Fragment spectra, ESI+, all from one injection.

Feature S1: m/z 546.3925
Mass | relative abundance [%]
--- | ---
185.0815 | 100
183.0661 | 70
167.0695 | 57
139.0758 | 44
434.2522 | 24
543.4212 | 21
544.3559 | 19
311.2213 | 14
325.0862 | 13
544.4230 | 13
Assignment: Formula: undetermined. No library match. tR 9.4 min.

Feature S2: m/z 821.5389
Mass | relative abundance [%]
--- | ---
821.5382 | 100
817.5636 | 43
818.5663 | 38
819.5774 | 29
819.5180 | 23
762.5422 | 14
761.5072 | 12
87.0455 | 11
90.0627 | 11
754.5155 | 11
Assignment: Formula: undetermined. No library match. tR 10.7 min.

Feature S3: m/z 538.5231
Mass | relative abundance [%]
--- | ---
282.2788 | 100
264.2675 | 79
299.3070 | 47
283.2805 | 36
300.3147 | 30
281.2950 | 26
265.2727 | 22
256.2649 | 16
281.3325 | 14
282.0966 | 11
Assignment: Probably Cer 34:1;O2, C34H67NO3, as [M+H]+. tR 10.9 min.
Peak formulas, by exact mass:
- 256.2649 = C16H34NO+
- 264.2675 = C18H34N+
- 282.2788 = C18H36NO+

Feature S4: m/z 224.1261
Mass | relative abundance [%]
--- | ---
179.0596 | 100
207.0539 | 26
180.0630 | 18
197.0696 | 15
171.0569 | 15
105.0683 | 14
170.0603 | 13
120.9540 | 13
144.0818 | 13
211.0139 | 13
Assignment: Formula: undetermined. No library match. tR 3.7 min.

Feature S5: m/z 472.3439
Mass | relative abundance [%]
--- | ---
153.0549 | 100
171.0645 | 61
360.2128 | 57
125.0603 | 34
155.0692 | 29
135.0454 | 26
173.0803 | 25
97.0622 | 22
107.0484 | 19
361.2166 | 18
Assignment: Formula: undetermined. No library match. tR 9.7 min.

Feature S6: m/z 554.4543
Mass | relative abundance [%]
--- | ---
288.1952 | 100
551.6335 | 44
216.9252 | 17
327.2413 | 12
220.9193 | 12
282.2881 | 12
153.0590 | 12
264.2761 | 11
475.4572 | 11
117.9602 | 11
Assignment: Formula: undetermined. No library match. tR 11.5 min.

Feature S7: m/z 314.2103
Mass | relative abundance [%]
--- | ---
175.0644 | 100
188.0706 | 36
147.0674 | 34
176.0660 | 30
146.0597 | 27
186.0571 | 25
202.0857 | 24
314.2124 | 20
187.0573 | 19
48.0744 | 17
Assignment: Composition C20H28NO2+; not identified further. A better scan would help confirm this. tR 12.8 min.

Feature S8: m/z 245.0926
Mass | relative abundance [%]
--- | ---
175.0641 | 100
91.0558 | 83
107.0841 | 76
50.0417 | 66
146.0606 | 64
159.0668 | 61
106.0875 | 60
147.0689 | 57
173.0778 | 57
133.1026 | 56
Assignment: Ion formula probably C13H13N2O3+. tR 6.1 min.

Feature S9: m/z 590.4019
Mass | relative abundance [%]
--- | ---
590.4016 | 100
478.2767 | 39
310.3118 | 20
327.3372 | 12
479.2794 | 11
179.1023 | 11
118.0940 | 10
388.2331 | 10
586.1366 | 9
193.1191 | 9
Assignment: Formula candidates: C29H56N3O9+ (63% of fragment height). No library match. tR 9.6 min.

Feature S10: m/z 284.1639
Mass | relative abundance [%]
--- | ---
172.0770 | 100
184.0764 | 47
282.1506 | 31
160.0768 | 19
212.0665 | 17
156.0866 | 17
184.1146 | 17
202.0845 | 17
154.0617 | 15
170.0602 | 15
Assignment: Formula candidates: C18H22NO2+ (44% of fragment height). The first would be C18H21NO2 as [M+H]+. Under C18H22NO2+: peaks explained: 184.0764 C12H10NO+, 172.0770 C11H10NO+, 170.0602 C11H8NO+, 160.0768 C10H10NO+. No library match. tR 5.1 min.

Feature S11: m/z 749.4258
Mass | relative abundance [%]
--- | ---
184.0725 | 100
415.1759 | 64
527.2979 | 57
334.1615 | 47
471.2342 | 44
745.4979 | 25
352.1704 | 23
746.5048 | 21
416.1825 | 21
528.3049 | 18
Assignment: Formula: undetermined. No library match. tR 10.1 min.

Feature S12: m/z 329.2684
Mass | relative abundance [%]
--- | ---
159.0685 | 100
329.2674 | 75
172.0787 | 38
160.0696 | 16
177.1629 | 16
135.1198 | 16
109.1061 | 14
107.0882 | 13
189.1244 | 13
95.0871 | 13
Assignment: Ion formula probably C19H37O4+. The call may need more than this one scan. tR 7.8 min.

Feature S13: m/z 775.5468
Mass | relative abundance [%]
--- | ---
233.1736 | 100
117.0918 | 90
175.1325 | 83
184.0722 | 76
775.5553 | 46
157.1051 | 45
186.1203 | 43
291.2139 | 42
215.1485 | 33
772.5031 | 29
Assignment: By mass alone: 117.0918 C6H13O2+. Formula: undetermined. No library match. tR 9.9 min.

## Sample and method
Study organism: Homo sapiens
Instrument: maXis
Preparation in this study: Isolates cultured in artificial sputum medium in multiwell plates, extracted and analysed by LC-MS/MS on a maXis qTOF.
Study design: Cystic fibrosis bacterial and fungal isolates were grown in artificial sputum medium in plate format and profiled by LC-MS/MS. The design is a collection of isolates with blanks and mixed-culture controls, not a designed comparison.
Material: culture
Medium: artificial sputum medium
Title: CF Strains ASM Media
